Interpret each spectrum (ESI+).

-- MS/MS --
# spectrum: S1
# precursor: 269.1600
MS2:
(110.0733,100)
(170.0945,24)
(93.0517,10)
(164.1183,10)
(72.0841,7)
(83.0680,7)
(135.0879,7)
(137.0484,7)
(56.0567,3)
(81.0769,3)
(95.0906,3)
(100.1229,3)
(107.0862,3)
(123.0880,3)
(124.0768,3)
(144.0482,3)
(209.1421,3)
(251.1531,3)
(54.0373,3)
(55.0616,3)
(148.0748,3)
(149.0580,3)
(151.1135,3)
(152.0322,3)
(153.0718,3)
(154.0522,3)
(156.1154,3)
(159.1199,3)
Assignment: Tentative composition C12H21N4O3+. RT 1.9 min.
Peak formulas, by exact mass: m/z 164.1183 C9H14N3+ | m/z 170.0945 C7H12N3O2+ (loss of C5H9NO)

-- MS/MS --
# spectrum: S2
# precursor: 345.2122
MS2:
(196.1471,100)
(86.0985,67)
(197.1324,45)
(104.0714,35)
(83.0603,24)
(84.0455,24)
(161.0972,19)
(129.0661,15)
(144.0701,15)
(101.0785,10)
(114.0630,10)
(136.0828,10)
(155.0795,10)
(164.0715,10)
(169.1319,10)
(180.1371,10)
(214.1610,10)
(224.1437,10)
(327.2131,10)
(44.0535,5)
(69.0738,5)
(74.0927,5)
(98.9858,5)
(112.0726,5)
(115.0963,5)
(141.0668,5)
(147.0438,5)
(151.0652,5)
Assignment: Tentative composition C15H29N4O5+. This spectrum alone may not be enough to confirm it. RT 1.9 min.
Peak formulas, by exact mass: m/z 83.0603 C4H7N2+ | m/z 84.0455 C4H6NO+ | m/z 86.0985 C5H12N+ | m/z 104.0714 C4H10NO2+ | m/z 129.0661 C5H9N2O2+ | m/z 141.0668 C6H9N2O2+ | m/z 161.0972 C11H13O+ | m/z 164.0715 C9H10NO2+ | m/z 180.1371 C6H18N3O3+ | m/z 196.1471 C10H18N3O+

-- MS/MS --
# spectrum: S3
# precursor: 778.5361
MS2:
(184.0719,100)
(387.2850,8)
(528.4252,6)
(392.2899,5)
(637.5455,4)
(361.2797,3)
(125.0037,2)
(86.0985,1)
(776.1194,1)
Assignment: Ion formula C44H77NO8P+; adduct and structure open. RT 1.9 min.

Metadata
Species: Haliotis discus hannai
MS platform: ABI Sciex 5600 TripleTOF
Run details: treatment: 31 °C acute heat for 3 hours; method: positive ion mode, HILIC; material: hepatopancreas; acclimation: 30 °C for 62 days; heat exposure: group H exposure to 31°C for 3hours; chromatography: HILIC; Acquity UPLC BEH Amide (100 x 2.1mm, 1.7µm)
Title: Metabolomics Adaptation of Juvenile Pacific Abalone Haliotis discus hannai to Heat Stress
